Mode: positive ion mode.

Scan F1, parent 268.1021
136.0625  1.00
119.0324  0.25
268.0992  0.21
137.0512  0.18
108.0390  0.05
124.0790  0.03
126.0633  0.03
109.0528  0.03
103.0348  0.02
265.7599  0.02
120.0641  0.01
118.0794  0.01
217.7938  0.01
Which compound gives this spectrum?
Tentative composition C10H14N5O4+. A better scan would help confirm this. (p = 0.81). Elutes at 2.0 min.
Peaks: 119.0324 C4H7O4+
Ranked candidates for C10H13N5O4 [M+H]+: Adenosine, Nc1ncnc2c1ncn2C1OC(CO)C(O)C1O 0.08; 2-(hydroxymethyl)-5-(2-imino-1H-purin-9-yl)oxolane-3,4-diol, N=c1nc2c(c[nH]1)ncn2C1OC(CO)C(O)C1O 0.04; other 0.88

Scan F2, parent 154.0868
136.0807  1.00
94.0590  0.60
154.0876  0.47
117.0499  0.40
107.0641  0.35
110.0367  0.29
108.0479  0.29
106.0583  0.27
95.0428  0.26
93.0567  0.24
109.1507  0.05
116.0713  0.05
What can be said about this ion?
Composition C8H12NO2+; not identified further. A better scan would help confirm this. Much of the strong signal is not assigned to this ion. Elutes at 2.7 min.

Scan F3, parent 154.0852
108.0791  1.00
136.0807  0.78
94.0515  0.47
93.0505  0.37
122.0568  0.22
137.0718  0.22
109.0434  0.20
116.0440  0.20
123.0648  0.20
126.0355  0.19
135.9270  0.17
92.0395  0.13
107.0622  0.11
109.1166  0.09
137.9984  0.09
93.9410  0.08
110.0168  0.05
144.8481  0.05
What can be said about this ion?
Tentative composition C8H12NO2+. A better scan would help confirm this. Much of the strong signal is not assigned to this ion. Elutes at 2.8 min.

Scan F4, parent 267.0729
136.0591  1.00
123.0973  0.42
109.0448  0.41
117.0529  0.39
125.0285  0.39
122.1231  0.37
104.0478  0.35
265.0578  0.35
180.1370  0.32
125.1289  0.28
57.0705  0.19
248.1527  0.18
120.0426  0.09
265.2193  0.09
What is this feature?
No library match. Formula: undetermined. Small ions: 117.0529 C5H9O3+, 57.0705 C4H9+. Elutes at 3.2 min.

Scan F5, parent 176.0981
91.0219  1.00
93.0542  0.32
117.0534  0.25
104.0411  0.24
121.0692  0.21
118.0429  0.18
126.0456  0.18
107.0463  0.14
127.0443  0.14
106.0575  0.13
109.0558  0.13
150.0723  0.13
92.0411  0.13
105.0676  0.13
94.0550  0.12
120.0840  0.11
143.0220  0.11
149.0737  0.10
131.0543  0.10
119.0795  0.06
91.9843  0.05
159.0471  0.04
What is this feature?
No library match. Formula: undetermined. Elutes at 3.7 min.

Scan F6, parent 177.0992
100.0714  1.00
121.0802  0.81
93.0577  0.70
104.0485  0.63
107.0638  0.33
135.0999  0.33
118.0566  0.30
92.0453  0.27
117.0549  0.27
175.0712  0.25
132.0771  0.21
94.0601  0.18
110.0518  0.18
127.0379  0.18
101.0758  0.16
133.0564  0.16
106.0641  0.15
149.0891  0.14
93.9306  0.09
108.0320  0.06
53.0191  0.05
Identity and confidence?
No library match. Formula: undetermined. Mass differences fit CH3NO to 132.0771. Small ions: 135.0999 C6H15O3+. Elutes at 3.8 min.

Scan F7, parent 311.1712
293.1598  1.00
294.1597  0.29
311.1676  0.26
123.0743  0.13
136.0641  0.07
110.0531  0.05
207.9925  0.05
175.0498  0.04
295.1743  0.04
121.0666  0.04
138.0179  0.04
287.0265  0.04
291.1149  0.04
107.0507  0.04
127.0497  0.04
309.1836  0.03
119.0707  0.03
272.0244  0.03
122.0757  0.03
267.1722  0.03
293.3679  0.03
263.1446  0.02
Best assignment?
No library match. Candidate ion formulas, none certain: C14H23N4O4+ (score 0.22, explains 49%). Mass differences fit H2O to 293.1598. Elutes at 3.9 min.

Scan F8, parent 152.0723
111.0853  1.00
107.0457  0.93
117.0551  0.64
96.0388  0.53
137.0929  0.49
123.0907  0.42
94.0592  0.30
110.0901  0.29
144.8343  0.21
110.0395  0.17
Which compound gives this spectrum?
Tentative composition C8H10NO2+. A better scan would help confirm this. Much of the strong signal is not assigned to this ion. Elutes at 4.1 min.

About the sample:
Organism: Bacteria (unidentified marine isolate)
Acquired on: micrOTOF-Q II
Sample metadata: material: bacterial culture extract; extract: ethyl acetate; insecticidal activity class: C; method: C18 reverse phase, ESI positive, micrOTOF-Q II; medium: A1 liquid medium
Dataset: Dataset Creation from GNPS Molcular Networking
